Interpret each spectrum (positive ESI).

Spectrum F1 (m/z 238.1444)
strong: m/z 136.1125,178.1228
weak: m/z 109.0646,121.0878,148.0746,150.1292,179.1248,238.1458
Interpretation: C13H20NO3+; most likely C13H19NO3 as [M+H]+. No structure assigned. tR 329 s.
Peak assignments: 109.0646: C7H9O+; 136.1125: C9H14N+; 148.0746: C9H10NO+ loss of C4H10O2; 150.1292: C10H16N+ loss of C3H4O3; 178.1228: C11H16NO+ loss of C2H4O2; 238.1458: C13H20NO3+ (precursor)

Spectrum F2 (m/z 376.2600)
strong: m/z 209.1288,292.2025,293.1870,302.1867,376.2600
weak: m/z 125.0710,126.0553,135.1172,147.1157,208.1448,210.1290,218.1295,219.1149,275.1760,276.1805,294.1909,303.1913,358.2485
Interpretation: Tentatively CC(C)(C)C(=O)Nc1cc(NC(=O)C(C)(C)C)cc(NC(=O)C(C)(C)C)c1 (C21H33N3O3, [M+H]+). Likely class: Benzene and substituted derivatives. tR 355 s.
Peak assignments: 125.0710: C6H9N2O+; 126.0553: C6H8NO2+; 135.1172: C10H15+; 208.1448: C11H18N3O+; 209.1288: C11H17N2O2+; 218.1295: C12H16N3O+; 219.1149: C12H15N2O2+; 275.1760: C16H23N2O2+; 292.2025: C16H26N3O2+ loss of C5H8O; 293.1870: C16H25N2O3+ loss of C5H9N; 302.1867: C17H24N3O2+ loss of C4H10O; 358.2485: C21H32N3O2+ loss of H2O; 376.2600: C21H34N3O3+ (precursor)
Chance of each structure for C21H33N3O3 [M+H]+: CC(C)(C)C(=O)Nc1cc(NC(=O)C(C)(C)C)cc(NC(=O)C(C)(C)C)c1 0.70; something else 0.30

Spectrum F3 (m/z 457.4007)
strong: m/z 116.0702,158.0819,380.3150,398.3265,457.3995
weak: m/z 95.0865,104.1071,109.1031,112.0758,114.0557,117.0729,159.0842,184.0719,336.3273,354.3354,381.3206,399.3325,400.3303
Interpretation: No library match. Ranked ion formulas (unconfirmed): C26H53N2O4+, score 0.35. Losses from the precursor: C3H9N to 398.3265. Small ions: 116.0702 C5H10NO2+, 114.0557 C5H8NO2+, 104.1071 C5H14NO+, 95.0865 C7H11+. tR 362 s.

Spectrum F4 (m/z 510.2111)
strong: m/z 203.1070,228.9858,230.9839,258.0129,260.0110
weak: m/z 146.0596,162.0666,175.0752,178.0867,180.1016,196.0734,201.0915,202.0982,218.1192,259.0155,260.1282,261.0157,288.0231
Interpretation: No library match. Ranked ion formulas (unconfirmed): C21H37NO11P+, score 0.11. tR 391 s.

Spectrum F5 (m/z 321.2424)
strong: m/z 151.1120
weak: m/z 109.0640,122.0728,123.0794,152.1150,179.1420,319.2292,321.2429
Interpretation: Tentatively 11-(3,4-dimethyl-5-propylfuran-2-yl)undec-10-enoic acid, CCCc1oc(C=CCCCCCCCCC(=O)O)c(C)c1C or a related isomer (C20H32O3, [M+H]+). tR 404 s.
Peak assignments: 109.0640: C7H9O+; 123.0794: C8H11O+; 151.1120: C10H15O+; 179.1420: C12H19O+; 321.2429: C20H33O3+ (precursor)
Chance of each structure for C20H32O3 [M+H]+: 11-(3,4-dimethyl-5-propylfuran-2-yl)undec-10-enoic acid, CCCc1oc(C=CCCCCCCCCC(=O)O)c(C)c1C 0.61; something else 0.39

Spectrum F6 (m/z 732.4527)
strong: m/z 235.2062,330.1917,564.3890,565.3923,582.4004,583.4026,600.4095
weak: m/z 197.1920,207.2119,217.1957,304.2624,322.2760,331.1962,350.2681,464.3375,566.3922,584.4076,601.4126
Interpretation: C37H66NO13+; most likely C37H65NO13 as [M+H]+. No structure assigned. tR 406 s.
Peak assignments: 207.2119: C15H27+; 217.1957: C16H25+; 235.2062: C16H27O+; 304.2624: C20H34NO+; 322.2760: C20H36NO2+; 330.1917: C16H28NO6+; 350.2681: C21H36NO3+; 464.3375: C27H46NO5+; 564.3890: C32H54NO7+; 582.4004: C32H56NO8+; 600.4095: C32H58NO9+

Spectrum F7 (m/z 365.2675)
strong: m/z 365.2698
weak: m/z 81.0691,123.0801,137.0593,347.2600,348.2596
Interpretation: Tentative composition C22H37O4+. tR 408 s.
Peak assignments: 81.0691: C6H9+; 123.0801: C8H11O+; 137.0593: C8H9O2+; 347.2600: C22H35O3+ loss of H2O; 365.2698: C22H37O4+ (precursor)
Chance of each structure for C22H36O4 [M+H]+: CC(C)=CCC1C(=O)C(C(=O)CC(C)C)=C(O)C1(C)C(O)CCC(C)C 0.11; something else 0.89

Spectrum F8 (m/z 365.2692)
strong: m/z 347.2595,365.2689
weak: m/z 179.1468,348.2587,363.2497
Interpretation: Tentative composition C22H37O4+. tR 409 s.
Peak assignments: 347.2595: C22H35O3+ loss of H2O; 365.2689: C22H37O4+ (precursor)

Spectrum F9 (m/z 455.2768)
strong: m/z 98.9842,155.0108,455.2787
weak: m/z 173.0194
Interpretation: C21H44O8P+; most likely C21H43O8P as [M+H]+. No structure assigned. Likely class: Glycerophospholipids. tR 421 s.
Peak assignments: 98.9842: H4O4P+; 155.0108: C3H8O5P+; 455.2787: C21H44O8P+ (precursor)

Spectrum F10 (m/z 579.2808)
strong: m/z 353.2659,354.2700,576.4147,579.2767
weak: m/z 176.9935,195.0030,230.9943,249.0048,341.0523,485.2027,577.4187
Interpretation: Likely the lipid SQMG 16:0 (C25H48O11S, [M+Na]+). tR 426 s.
Peak assignments: 353.2659: C19H38NaO4+; 579.2767: C25H48NaO11S+ (precursor)

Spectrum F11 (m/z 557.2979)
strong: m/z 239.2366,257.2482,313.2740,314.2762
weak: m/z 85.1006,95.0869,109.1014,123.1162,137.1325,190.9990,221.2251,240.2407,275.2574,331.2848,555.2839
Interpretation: A weak lead: SQMG 16:0, C25H48O11S, [M+H]+. tR 433 s.
Peak assignments: 85.1006: C6H13+; 95.0869: C7H11+; 109.1014: C8H13+; 123.1162: C9H15+; 137.1325: C10H17+; 221.2251: C16H29+; 239.2366: C16H31O+; 257.2482: C16H33O2+; 275.2574: C16H35O3+; 313.2740: C19H37O3+; 331.2848: C19H39O4+

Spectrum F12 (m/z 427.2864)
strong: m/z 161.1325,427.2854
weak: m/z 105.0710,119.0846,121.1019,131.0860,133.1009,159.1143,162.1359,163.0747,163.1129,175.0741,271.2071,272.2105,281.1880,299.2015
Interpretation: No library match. No formula scored well. Small ions: 163.1129 C11H15O+, 161.1325 C12H17+, 131.0860 C10H11+, 121.1019 C9H13+, 105.0710 C8H9+. tR 434 s.

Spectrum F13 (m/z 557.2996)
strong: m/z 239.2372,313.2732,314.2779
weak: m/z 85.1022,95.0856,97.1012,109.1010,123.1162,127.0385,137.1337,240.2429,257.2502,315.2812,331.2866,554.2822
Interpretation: A weak lead: SQMG 16:0, C25H48O11S, [M+H]+. tR 434 s.
Peak assignments: 85.1022: C6H13+; 95.0856: C7H11+; 97.1012: C7H13+; 109.1010: C8H13+; 123.1162: C9H15+; 127.0385: C6H7O3+; 137.1337: C10H17+; 239.2372: C16H31O+; 313.2732: C19H37O3+; 331.2866: C19H39O4+

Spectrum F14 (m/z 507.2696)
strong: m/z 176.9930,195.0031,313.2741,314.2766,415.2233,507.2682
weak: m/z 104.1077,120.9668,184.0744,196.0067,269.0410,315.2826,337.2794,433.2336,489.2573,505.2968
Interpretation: Likely the lipid LPG 16:0 (C22H45O9P, [M+Na]+). A better scan would help confirm this. tR 438 s.
Peak assignments: 176.9930: C3H7NaO5P+; 195.0031: C3H9NaO6P+; 313.2741: C19H37O3+; 489.2573: C22H43NaO8P+ loss of H2O; 507.2682: C22H45NaO9P+ (precursor)

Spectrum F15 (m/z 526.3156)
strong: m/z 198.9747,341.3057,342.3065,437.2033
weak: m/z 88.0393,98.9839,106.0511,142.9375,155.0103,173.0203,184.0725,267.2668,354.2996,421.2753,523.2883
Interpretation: A weak lead: LPS 18:0, C24H48NO9P, [M+H]+. tR 441 s.
Peak assignments: 88.0393: C3H6NO2+; 98.9839: H4O4P+; 106.0511: C3H8NO3+; 155.0103: C3H8O5P+; 173.0203: C3H10O6P+; 184.0725: C5H15NO4P+; 267.2668: C18H35O+; 341.3057: C21H41O3+; 354.2996: C21H40NO3+; 421.2753: C21H42O6P+

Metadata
Sample origin: Kyphosus
Acquired on: maXis
Preparation in this study: Digesta homogenized in 50% MeOH/H2O (1:20 w/v), extracted at 4 C, dried, reconstituted with sulfadimethoxine internal standard. Kinetex polar C18 column, water/acetonitrile with 0.1% formic acid, Bruker maXis HD qToF, ESI positive, DDA.
Extract: 50% MeOH/H2O
Material: gut digesta
Method: polar C18, ESI positive, DDA, maXis HD
Gut section: midgut 4
Data set: Fishgut Samples from Kona June 2019
Tags: fish, gut, GI tract, pyloric caecum, stomach
